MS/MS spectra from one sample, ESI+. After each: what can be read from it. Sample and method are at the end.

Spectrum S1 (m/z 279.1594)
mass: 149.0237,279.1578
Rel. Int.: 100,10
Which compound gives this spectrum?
Ion C16H23O4+, likely [M+H]+ of C16H22O4; structure open. Class: Benzene and substituted derivatives. RT 957 s.
Fragment ions: 279.1578 C16H23O4+ precursor | 149.0237 C8H5O3+
Structure candidates for C16H22O4 [M+H]+, most likely first: Dibutyl phthalate, CCCCOC(=O)c1ccccc1C(=O)OCCCC (0.30) | Diisobutyl phthalate, CC(C)COC(=O)c1ccccc1C(=O)OCC(C)C (0.08) | Octyl hydrogen phthalate, CCCCCCCCOC(=O)c1ccccc1C(=O)O (0.07) | MEHP, CCCCC(CC)COC(=O)c1ccccc1C(=O)O (0.05) | 2-Methyl butyl propyl phthalate, CCCOC(=O)c1ccccc1C(=O)OCC(C)CC (0.03) | none of these (0.47)

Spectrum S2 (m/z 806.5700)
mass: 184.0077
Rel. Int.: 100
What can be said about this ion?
Ion formula probably C46H81NO8P+. A better scan would help confirm this. RT 1093 s.

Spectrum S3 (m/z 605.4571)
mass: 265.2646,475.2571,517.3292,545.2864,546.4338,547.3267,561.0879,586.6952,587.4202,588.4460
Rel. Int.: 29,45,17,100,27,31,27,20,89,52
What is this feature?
Ion formula probably C32H65N2O6S+. Another ion of the same compound would help confirm this. RT 1001 s.

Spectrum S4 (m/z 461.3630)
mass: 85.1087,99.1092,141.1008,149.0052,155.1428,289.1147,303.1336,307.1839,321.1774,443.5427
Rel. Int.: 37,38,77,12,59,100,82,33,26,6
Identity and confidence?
Composition C29H49O4+; not identified further. A better scan would help confirm this. Some main peaks are unassigned, so the spectrum may be mixed. RT 1043 s.

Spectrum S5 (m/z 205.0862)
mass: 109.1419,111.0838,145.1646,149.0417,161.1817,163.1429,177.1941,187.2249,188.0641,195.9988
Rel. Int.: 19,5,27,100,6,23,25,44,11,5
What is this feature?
Ion formula probably C12H13O3+. A better scan would help confirm this. Some main peaks are unassigned, so the spectrum may be mixed. RT 1044 s.

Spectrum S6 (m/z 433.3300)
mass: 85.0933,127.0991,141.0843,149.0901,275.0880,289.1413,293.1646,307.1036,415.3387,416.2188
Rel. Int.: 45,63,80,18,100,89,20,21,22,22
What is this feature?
Ion formula probably C27H45O4+. A better scan would help confirm this. Some main peaks are unassigned, so the spectrum may be mixed. RT 1037 s.

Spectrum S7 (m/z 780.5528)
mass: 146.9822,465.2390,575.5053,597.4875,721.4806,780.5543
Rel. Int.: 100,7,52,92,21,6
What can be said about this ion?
Ion C42H80NNaO8P+, likely [M+Na]+ of C42H80NO8P; structure open. Class: Glycerophospholipids. RT 1129 s.
Fragment ions: 780.5543 C42H80NNaO8P+ precursor | 721.4806 C39H71NaO8P+ (C3H9N lost) | 575.5053 C37H67O4+ | 465.2390 C23H39NaO6P+ | 146.9822 C2H5NaO4P+

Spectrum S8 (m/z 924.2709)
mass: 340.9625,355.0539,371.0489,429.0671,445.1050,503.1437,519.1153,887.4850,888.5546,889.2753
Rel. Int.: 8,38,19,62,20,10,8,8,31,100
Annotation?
Reads as siloxane background ion. A better scan would help confirm this. RT 1046 s.

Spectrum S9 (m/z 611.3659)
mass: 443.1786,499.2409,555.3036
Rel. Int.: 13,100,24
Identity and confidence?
Ion formula probably C40H52O3P+. Class: Benzene and substituted derivatives. RT 975 s.
Fragment ions: 555.3036 C36H44O3P+ (C4H8 lost) | 499.2409 C32H36O3P+ | 443.1786 C28H28O3P+
Structure candidates for C40H51O3P [M+H]+, most likely first: CC(C)(C)c1ccc(OP(Oc2ccc(-c3ccccc3)cc2)Oc2ccc(C(C)(C)C)cc2C(C)(C)C)c(C(C)(C)C)c1 (in silico) (0.10) | none of these (0.90)

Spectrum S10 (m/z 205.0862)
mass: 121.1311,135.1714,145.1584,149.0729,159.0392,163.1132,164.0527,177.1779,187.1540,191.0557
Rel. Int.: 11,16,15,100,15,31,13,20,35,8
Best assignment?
Ion formula probably C12H13O3+. A better scan would help confirm this. Some main peaks are unassigned, so the spectrum may be mixed. RT 1106 s.

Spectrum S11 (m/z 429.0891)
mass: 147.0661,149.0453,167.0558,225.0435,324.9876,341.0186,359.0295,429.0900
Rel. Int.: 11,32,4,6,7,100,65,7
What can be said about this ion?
Reads as siloxane background ion. RT 974 s.

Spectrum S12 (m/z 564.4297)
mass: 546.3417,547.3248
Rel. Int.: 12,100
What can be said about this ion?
Composition C30H62NO6S+; not identified further. A better scan would help confirm this. Some main peaks are unassigned, so the spectrum may be mixed. RT 1014 s.

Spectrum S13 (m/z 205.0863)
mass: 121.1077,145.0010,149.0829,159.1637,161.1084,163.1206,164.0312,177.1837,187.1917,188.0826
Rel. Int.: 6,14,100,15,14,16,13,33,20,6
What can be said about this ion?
Ion formula probably C12H13O3+. A better scan would help confirm this. Some main peaks are unassigned, so the spectrum may be mixed. RT 965 s.

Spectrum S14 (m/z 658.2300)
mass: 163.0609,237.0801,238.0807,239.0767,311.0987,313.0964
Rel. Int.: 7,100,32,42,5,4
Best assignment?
Tentative formulas, best first: C34H38ClN3NaO7+ (score 0.11, explains 100%). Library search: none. RT 989 s.

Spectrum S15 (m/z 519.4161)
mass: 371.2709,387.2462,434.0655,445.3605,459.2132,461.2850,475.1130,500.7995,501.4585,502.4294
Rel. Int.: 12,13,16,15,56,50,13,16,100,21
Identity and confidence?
Ion formula probably C31H55N2O4+. A better scan would help confirm this. RT 963 s.

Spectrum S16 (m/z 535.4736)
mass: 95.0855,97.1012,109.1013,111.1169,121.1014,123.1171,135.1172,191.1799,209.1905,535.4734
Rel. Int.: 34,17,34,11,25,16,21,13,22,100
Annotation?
Ion formula probably C34H63O4+. RT 1074 s.
Fragment ions: 535.4734 C34H63O4+ precursor | 209.1905 C14H25O+ | 191.1799 C14H23+ | 135.1172 C10H15+ | 123.1171 C9H15+ | 121.1014 C9H13+ | 111.1169 C8H15+ | 109.1013 C8H13+ | 97.1012 C7H13+ | 95.0855 C7H11+

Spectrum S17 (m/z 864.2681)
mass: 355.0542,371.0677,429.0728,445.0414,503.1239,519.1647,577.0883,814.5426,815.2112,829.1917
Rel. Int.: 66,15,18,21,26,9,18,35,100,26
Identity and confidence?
Reads as siloxane background ion. A better scan would help confirm this. RT 1126 s.

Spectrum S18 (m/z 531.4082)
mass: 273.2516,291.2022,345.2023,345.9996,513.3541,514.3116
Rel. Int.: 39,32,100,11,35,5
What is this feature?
Ion formula probably C30H59O5S+. A better scan would help confirm this. Some main peaks are unassigned, so the spectrum may be mixed. RT 982 s.

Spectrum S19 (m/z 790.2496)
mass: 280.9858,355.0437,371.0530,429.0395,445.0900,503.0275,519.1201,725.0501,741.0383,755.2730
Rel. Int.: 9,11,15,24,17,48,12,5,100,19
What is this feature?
Reads as siloxane background ion. A better scan would help confirm this. RT 1020 s.

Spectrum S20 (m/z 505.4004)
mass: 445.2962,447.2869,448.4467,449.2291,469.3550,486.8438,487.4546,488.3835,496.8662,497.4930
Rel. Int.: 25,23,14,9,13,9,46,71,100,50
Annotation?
Ion formula probably C30H53N2O4+. A better scan would help confirm this. Some main peaks are unassigned, so the spectrum may be mixed. RT 1040 s.

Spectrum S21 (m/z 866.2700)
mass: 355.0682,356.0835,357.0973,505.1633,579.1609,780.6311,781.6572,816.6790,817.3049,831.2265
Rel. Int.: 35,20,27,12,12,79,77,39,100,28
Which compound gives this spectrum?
Reads as siloxane background ion. A better scan would help confirm this. RT 1127 s.

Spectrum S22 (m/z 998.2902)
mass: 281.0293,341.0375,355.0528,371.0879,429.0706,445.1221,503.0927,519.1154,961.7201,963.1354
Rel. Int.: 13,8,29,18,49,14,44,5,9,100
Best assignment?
Reads as siloxane background ion. A better scan would help confirm this. RT 1138 s.

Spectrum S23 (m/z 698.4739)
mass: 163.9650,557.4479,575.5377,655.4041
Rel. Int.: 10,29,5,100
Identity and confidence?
Composition C36H70NNaO8P+; not identified further. A better scan would help confirm this. Some main peaks are unassigned, so the spectrum may be mixed. RT 1076 s.

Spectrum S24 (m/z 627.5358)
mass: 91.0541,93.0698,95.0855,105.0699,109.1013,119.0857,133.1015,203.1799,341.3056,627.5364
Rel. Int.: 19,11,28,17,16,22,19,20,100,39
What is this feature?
Ion formula probably C41H71O4+. RT 1015 s.
Fragment ions: 627.5364 C41H71O4+ precursor | 341.3056 C21H41O3+ | 203.1799 C15H23+ | 133.1015 C10H13+ | 119.0857 C9H11+ | 109.1013 C8H13+ | 105.0699 C8H9+ | 95.0855 C7H11+ | 93.0698 C7H9+ | 91.0541 C7H7+

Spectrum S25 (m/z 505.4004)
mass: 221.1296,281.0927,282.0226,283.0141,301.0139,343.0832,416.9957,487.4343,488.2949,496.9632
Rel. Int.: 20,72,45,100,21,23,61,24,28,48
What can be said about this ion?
Ion formula probably C30H53N2O4+. A better scan would help confirm this. Some main peaks are unassigned, so the spectrum may be mixed. RT 1117 s.

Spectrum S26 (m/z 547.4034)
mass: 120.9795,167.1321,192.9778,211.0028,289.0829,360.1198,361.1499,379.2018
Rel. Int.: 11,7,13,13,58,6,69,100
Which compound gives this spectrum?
Ion formula probably C30H59O6S+. A better scan would help confirm this. Some main peaks are unassigned, so the spectrum may be mixed. RT 1004 s.

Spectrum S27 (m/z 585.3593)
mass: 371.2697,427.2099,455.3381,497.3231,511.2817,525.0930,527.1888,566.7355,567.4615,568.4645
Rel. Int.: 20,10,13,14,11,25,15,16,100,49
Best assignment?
Ion formula probably C30H58KO6S+. Another ion of the same compound would help confirm this. RT 1005 s.

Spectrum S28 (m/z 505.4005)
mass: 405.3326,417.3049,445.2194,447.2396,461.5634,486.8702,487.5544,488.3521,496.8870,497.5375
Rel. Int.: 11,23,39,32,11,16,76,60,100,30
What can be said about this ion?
Ion formula probably C30H53N2O4+. A better scan would help confirm this. Some main peaks are unassigned, so the spectrum may be mixed. RT 1004 s.

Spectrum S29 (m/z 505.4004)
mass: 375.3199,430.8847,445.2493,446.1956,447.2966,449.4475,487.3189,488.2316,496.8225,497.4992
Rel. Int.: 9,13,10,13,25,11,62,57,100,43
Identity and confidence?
Ion formula probably C30H53N2O4+. A better scan would help confirm this. Some main peaks are unassigned, so the spectrum may be mixed. RT 1090 s.

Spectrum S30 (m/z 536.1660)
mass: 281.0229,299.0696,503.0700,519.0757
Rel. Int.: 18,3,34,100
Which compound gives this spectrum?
Reads as siloxane background ion. A better scan would help confirm this. RT 1119 s.

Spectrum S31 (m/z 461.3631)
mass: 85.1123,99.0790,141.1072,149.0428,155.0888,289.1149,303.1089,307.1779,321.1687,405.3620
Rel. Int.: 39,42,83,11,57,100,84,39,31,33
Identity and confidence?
Ion formula probably C29H49O4+. A better scan would help confirm this. Some main peaks are unassigned, so the spectrum may be mixed. RT 1087 s.

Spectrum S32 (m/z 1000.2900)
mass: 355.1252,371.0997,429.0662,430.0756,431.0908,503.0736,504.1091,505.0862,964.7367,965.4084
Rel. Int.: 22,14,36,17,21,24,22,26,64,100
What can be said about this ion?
Reads as siloxane background ion. A better scan would help confirm this. RT 1139 s.

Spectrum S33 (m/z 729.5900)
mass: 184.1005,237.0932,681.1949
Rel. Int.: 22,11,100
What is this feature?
Ion formula probably C41H82N2O6P+. A better scan would help confirm this. Some main peaks are unassigned, so the spectrum may be mixed. RT 1114 s.

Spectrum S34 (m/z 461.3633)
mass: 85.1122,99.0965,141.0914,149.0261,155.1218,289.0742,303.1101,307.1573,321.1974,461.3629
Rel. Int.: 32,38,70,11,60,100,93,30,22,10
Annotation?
Ion formula probably C29H49O4+. A better scan would help confirm this. Some main peaks are unassigned, so the spectrum may be mixed. RT 1019 s.

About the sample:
Acquired on: LTQ Velos ETD
Sample: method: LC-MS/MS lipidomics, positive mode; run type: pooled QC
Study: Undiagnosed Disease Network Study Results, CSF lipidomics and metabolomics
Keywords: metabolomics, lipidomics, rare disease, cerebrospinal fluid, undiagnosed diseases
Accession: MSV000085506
